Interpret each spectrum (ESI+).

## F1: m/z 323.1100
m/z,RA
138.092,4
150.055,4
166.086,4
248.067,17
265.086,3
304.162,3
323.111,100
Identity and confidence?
Tentative composition C14H20NaO7+. This ion alone may not settle the call. tR 2.8 min.

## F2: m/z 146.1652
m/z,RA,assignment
58.066,3,
64.928,2,
72.081,100,C4H10N+
73.084,3,
75.092,5,C3H11N2+
84.081,8,
86.097,3,
86.956,2,
86.964,3,
88.969,3,
91.055,9,
100.112,2,
105.070,4,
105.954,3,
112.112,28,
119.086,3,
122.019,8,
123.965,20,
124.015,12,
128.951,16,
129.139,12,C7H17N2+
146.165,13,C7H20N3+ precursor
Which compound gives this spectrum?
[M+H]+ of C7H19N3, probably spermidine, NCCCCNCCCN. Class: Organonitrogen compounds. tR 2.7 min.
Possible structures for C7H19N3 [M+H]+ (probability): spermidine, NCCCCNCCCN: 88%; other: 12%

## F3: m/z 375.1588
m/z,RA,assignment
84.081,100,C5H10N+
86.097,40,C5H12N+
130.086,93,C6H12NO2+
132.102,11,C6H14NO2+
145.892,5,
215.139,9,C10H19N2O3+
298.174,5,
375.164,9,
Best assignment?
Tentative composition C16H27N2O6S+. This ion alone may not settle the call. tR 2.7 min.

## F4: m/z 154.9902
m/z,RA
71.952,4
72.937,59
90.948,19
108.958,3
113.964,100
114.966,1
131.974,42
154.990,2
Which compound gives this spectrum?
Reads as inorganic or metal-containing ion. tR 2.6 min.

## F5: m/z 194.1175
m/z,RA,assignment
58.066,20,C3H8N+
59.069,1,
71.952,10,
105.070,1,
107.049,4,C7H7O+
107.086,1,
111.969,5,
111.985,1,
112.979,4,
123.091,1,
129.979,3,
130.989,4,
131.086,3,C10H11+
133.102,2,
135.044,56,C8H7O2+
135.080,2,
136.048,3,
147.118,1,
148.977,1,
149.096,1,
177.091,3,C11H13O2+
194.118,100,C11H16NO2+ precursor
Best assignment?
Ion C11H16NO2+, likely [M]+ of C11H16NO2; structure open. tR 2.6 min.
Possible structures for C11H16NO2 [M]+ (probability): (4-carboxyphenyl)methyl-trimethylazanium, C[N+](C)(C)Cc1ccc(C(=O)O)cc1: 48%; (3-carboxyphenyl)methyl-trimethylazanium, C[N+](C)(C)Cc1cccc(C(=O)O)c1: 3%; other: 49%

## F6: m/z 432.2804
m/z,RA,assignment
73.065,1,
87.044,5,C4H7O2+
89.060,100,C4H9O2+
90.063,2,
107.070,2,
131.070,2,
133.086,63,C6H13O3+
134.089,2,
177.112,16,C8H17O4+
221.139,2,
239.149,1,
283.176,2,
327.202,2,
371.229,2,
415.254,10,C18H39O10+
416.261,1,
What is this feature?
[M+NH4]+ of C18H38O10, probably Nonaethylene glycol, OCCOCCOCCOCCOCCOCCOCCOCCOCCO. Class: Organooxygen compounds. tR 2.6 min.
Possible structures for C18H38O10 [M+NH4]+ (probability): Nonaethylene glycol, OCCOCCOCCOCCOCCOCCOCCOCCOCCO: 88%; other: 12%

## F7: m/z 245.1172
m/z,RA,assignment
119.086,3,
121.101,3,
152.174,3,
172.088,100,C12H12O+•
173.093,5,
182.155,5,
185.096,24,C13H13O+
199.113,4,
200.164,15,
230.093,5,
245.118,34,C15H17O3+ precursor
What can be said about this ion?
Ion C15H17O3+, likely [M+H]+ of C15H16O3; structure open. tR 2.8 min.

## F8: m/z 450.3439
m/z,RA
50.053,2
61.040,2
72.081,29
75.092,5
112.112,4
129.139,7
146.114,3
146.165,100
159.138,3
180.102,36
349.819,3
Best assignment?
Ranked ion formulas (unconfirmed): C24H44N5O3+ (86% of fragment height). If right, neutral C24H43N5O3, [M+H]+. Assuming C24H44N5O3+: fragments: 180.102 C10H14NO2+, 146.165 C7H20N3+, 129.139 C7H17N2+, 75.092 C3H11N2+, 72.081 C4H10N+. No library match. tR 2.7 min.

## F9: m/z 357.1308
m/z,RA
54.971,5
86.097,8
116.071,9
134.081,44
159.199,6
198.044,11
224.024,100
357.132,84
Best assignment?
Small ions: 134.081 C5H12NO3+, 116.071 C5H10NO2+, 86.097 C5H12N+. Formula: undetermined. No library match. tR 2.9 min.

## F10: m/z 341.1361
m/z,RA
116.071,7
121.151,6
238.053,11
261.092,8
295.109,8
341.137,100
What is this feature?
Tentative composition C18H22NaO5+. tR 2.6 min.

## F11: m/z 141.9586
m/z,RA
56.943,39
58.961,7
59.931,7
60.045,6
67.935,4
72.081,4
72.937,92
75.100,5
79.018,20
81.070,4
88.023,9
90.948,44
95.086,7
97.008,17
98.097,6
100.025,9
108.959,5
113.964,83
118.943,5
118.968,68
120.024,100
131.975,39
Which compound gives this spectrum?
Reads as inorganic or metal-containing ion. tR 2.8 min.

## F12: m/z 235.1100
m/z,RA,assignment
93.114,3,
127.919,4,
132.141,4,
147.092,6,C9H11N2+
157.100,4,
189.102,5,C11H13N2O+
191.082,58,C10H11N2O2+
217.097,68,C12H13N2O2+
235.108,100,C12H15N2O3+ precursor
What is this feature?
Ion C12H15N2O3+, likely [M+H]+ of C12H14N2O3; structure open. tR 2.9 min.

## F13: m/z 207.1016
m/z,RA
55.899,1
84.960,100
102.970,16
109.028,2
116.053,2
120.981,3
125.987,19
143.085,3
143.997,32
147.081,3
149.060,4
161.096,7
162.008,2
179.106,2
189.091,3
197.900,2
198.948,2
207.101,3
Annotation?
Probably not a sample metabolite as such: calcium adduct ion, CaC6H19N2O3+. tR 2.7 min.

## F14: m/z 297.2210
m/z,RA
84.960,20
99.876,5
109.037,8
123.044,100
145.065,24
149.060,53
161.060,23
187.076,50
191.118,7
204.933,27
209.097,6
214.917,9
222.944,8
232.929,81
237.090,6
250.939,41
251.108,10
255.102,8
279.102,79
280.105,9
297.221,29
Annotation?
Tentative composition C21H29O+. A better scan would help confirm this. Much of the strong signal is not assigned to this ion. tR 2.7 min.

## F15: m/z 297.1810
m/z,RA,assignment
67.054,1,
69.070,1,
71.050,4,
71.086,5,C5H11+
81.070,6,C6H9+
84.960,2,
95.086,1,
99.080,2,
121.040,10,C6H5N2O+
139.050,100,C6H7N2O2+
140.054,3,
141.127,5,C9H17O+
158.928,1,
214.917,2,
215.060,1,
232.929,11,
250.939,8,
297.181,56,C15H25N2O4+ precursor
Identity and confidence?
Tentative composition C15H25N2O4+. This ion alone may not settle the call. tR 2.8 min.

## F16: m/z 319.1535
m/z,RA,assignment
72.045,7,
86.097,7,
137.060,7,C8H9O2+
147.081,11,C10H11O+
149.060,100,C9H9O2+
150.063,7,
150.092,7,
173.083,7,
173.097,42,C12H13O+
191.107,8,C12H15O2+
283.132,7,
Identity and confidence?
Tentative composition C18H23O5+. This ion alone may not settle the call. tR 2.6 min.

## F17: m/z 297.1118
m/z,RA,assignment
84.960,5,
85.066,6,
106.038,4,
109.038,7,
123.044,87,C7H7O2+
140.991,5,
145.065,7,C10H9O+
149.060,34,C9H9O2+
157.101,5,C12H13+
161.060,25,C10H9O2+
178.014,5,
187.075,31,C12H11O2+
204.934,11,
214.919,6,
232.929,65,
247.814,5,
250.939,36,
279.102,75,C18H15O3+
297.111,100,C18H17O4+ precursor
Identity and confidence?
Ion C18H17O4+, likely [M+H]+ of C18H16O4; structure open. tR 2.7 min.

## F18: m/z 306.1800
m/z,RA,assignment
81.070,4,C6H9+
83.086,8,C6H11+
88.055,4,
88.998,3,
95.086,6,C7H11+
120.875,4,
124.111,4,
126.916,4,
138.092,4,
146.027,5,
164.071,4,C9H10NO2+
167.081,5,C8H11N2O2+
172.043,5,
180.102,100,C10H14NO2+
181.105,21,
201.095,21,
208.097,23,C11H14NO3+
209.930,4,
288.126,7,
306.181,23,C16H24N3O3+ precursor
Identity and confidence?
Tentative composition C16H24N3O3+. A better scan would help confirm this. tR 2.9 min.

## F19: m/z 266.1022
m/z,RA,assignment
54.009,1,
73.029,3,
101.024,15,C4H5O3+
103.054,2,
103.959,2,
107.049,3,
120.081,100,C8H10N+ phenylalanine immonium
121.084,3,
131.049,7,C9H7O+
166.087,20,C9H12NO2+
184.076,2,
202.086,38,C12H12NO2+
220.097,10,C12H14NO3+
230.082,2,
Best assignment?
[M+H]+ of C13H15NO5, probably N-succinyl-phenylalanine, O=C(O)CCC(=O)NC(Cc1ccccc1)C(=O)O. Class: Carboxylic acids and derivatives. tR 2.8 min.
Possible structures for C13H15NO5 [M+H]+ (probability): N-succinyl-phenylalanine, O=C(O)CCC(=O)NC(Cc1ccccc1)C(=O)O: 74%; other: 26%

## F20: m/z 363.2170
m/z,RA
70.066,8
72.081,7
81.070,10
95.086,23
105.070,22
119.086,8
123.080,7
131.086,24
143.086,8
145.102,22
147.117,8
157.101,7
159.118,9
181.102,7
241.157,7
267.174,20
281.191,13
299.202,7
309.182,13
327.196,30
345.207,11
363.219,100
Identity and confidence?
Neutral losses: H2O to 345.207, 2 H2O to 327.196, CH2O2 + H2O to 299.202. Small ions: 159.118 C12H15+, 157.101 C12H13+, 147.117 C11H15+, 145.102 C11H13+, 143.086 C11H11+, 131.086 C10H11+, 123.080 C8H11O+, 119.086 C9H11+, 105.070 C8H9+, 95.086 C7H11+, 81.070 C6H9+, 72.081 C4H10N+, 70.066 C4H8N+. Often a marker: 70.066 (proline immonium); isomers are possible. Formula: undetermined. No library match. tR 2.7 min.

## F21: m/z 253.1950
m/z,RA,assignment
105.070,8,C8H9+
107.086,5,C8H11+
121.861,6,
157.102,7,C12H13+
159.117,8,C12H15+
171.117,8,C13H15+
185.132,13,C14H17+
197.133,9,C15H17+
202.961,6,
253.195,100,C19H25+ precursor
What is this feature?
[M+H-2H2O]+ of C19H28O2; best candidate, uncertain: Dehydroepiandrosterone, CC12CCC3C(CC=C4CC(O)CCC43C)C1CCC2=O. Class: Steroids and steroid derivatives. tR 2.8 min.
Possible structures for C19H28O2 [M+H-2H2O]+ (probability): Dehydroepiandrosterone, CC12CCC3C(CC=C4CC(O)CCC43C)C1CCC2=O: 60%; other: 40%

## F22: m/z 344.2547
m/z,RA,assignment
72.081,43,C4H10N+
86.097,100,C5H12N+
91.912,3,
132.101,4,
174.945,2,
184.929,3,
185.165,73,C10H21N2O+
201.006,2,
213.160,23,C11H21N2O2+
260.269,3,
269.230,3,
300.888,3,
Best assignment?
[M+H]+ of C17H33N3O4; a weak lead is Val-Leu-Ile, CCC(C)C(NC(=O)C(CC(C)C)NC(=O)C(N)C(C)C)C(=O)O or something close to it. Class: Polypeptides. tR 2.8 min.
Possible structures for C17H33N3O4 [M+H]+ (probability): Val-Ile-Ile, CCC(C)C(NC(=O)C(NC(=O)C(N)C(C)C)C(C)CC)C(=O)O: 6%; Val-Ile-Leu, CCC(C)C(NC(=O)C(N)C(C)C)C(=O)NC(CC(C)C)C(=O)O: 4%; Val-Leu-Ile, CCC(C)C(NC(=O)C(CC(C)C)NC(=O)C(N)C(C)C)C(=O)O: 3%; other: 87%

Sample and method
Organism or sample type: Rattus norvegicus
Acquired on: Q Exactive
Preparation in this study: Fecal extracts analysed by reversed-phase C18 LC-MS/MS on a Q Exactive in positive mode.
Setting: normal light-dark cycle
Material: feces
Treatment: prebiotic diet
Data set: ONR Primary - Rat - fecal
Accession: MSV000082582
